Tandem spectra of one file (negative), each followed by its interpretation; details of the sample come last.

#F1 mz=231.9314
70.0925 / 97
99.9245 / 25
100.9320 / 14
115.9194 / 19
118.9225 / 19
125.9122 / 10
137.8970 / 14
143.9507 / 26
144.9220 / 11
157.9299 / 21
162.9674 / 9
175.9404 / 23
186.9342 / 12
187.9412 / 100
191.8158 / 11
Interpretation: Reads as inorganic or metal-containing ion. (p = 0.80). Retention 4.4 min. Energy setting: 21.5.

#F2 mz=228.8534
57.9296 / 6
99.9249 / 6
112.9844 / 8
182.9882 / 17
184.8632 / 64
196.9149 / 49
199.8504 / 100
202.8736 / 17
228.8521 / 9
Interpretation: Reads as inorganic or metal-containing ion. (p = 0.80). Retention 4.4 min. Energy setting: 21.5.

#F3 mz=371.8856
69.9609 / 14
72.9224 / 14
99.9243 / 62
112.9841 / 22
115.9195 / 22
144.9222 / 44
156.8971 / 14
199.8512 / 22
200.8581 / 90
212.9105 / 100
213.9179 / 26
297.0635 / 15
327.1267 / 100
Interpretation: Reads as inorganic or metal-containing ion. (p = 0.80) The spectrum may be mixed. Retention 4.4 min. Energy setting: 21.5.

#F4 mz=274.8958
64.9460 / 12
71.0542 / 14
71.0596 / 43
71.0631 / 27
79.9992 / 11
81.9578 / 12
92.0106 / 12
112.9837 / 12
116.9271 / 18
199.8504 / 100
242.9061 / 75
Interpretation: Reads as inorganic or metal-containing ion. (p = 0.80). Retention 4.4 min. Energy setting: 21.5.

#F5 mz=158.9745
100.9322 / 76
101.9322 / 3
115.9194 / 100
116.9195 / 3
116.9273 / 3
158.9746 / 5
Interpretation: Reads as inorganic or metal-containing ion. (p = 0.80). Retention 4.5 min. Energy setting: 21.5.

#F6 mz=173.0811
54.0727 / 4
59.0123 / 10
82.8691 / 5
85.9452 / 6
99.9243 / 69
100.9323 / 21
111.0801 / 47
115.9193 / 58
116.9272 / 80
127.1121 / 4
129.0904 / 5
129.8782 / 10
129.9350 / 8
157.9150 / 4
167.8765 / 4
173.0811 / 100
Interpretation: Reads as inorganic or metal-containing ion. (p = 0.80). Retention 4.5 min. Energy setting: 21.5.

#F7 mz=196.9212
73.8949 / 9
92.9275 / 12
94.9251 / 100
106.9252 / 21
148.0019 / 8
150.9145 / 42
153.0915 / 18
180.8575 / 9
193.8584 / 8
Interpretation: Reads as inorganic or metal-containing ion. (p = 0.80). Retention 4.5 min. Energy setting: 21.5.

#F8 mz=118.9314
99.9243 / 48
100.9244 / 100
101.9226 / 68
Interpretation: Reads as inorganic or metal-containing ion. (p = 0.80) The spectrum may be mixed. Retention 4.5 min. Energy setting: 21.5.

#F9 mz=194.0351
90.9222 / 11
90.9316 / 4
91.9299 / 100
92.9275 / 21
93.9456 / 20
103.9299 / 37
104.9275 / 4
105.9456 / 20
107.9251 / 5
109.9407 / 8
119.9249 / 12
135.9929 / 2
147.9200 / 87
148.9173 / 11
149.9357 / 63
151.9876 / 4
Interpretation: Reads as inorganic or metal-containing ion. (p = 0.80) The spectrum may be mixed. Retention 4.5 min. Energy setting: 21.5.

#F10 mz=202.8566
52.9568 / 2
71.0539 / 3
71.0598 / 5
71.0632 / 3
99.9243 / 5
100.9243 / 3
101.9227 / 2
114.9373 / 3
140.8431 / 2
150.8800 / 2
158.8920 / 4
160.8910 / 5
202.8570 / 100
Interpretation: Reads as inorganic or metal-containing ion. (p = 0.80). Retention 4.5 min. Energy setting: 21.5.

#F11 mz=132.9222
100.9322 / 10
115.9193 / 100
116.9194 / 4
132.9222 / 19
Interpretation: Reads as inorganic or metal-containing ion. This scan alone may not settle the call. (p = 0.78). Retention 4.5 min. Energy setting: 21.5.

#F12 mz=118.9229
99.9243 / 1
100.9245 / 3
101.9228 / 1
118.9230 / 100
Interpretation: Reads as inorganic or metal-containing ion. (p = 0.80). Retention 4.5 min. Energy setting: 21.5.

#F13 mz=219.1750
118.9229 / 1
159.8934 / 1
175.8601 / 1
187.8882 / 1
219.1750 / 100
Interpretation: Reads as inorganic or metal-containing ion. This scan alone may not settle the call. (p = 0.78). Retention 4.5 min. Energy setting: 21.5.

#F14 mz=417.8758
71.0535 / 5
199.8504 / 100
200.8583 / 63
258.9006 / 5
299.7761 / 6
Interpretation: Reads as inorganic or metal-containing ion. (p = 0.80). Retention 4.5 min. Energy setting: 21.5.

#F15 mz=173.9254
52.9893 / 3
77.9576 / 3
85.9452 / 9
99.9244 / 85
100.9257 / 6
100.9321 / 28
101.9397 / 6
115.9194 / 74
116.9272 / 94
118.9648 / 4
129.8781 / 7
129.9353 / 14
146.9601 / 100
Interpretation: Reads as inorganic or metal-containing ion. (p = 0.80). Retention 4.5 min. Energy setting: 21.5.

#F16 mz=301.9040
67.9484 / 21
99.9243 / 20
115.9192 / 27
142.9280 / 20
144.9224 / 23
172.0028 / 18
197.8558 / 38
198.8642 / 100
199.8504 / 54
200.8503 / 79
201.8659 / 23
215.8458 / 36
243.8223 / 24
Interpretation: Reads as inorganic or metal-containing ion. (p = 0.80). Retention 4.5 min. Energy setting: 21.5.

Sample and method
Species: Solanum lycopersicum
MS platform: Thermo Q Exactive Plus Orbitrap
This injection: material: roots; treatment: control (no waterlogging); method: C30 reversed phase, negative mode; extract: isopropanol/chloroform/methanol lipid extraction; strain: Moneymaker
Project: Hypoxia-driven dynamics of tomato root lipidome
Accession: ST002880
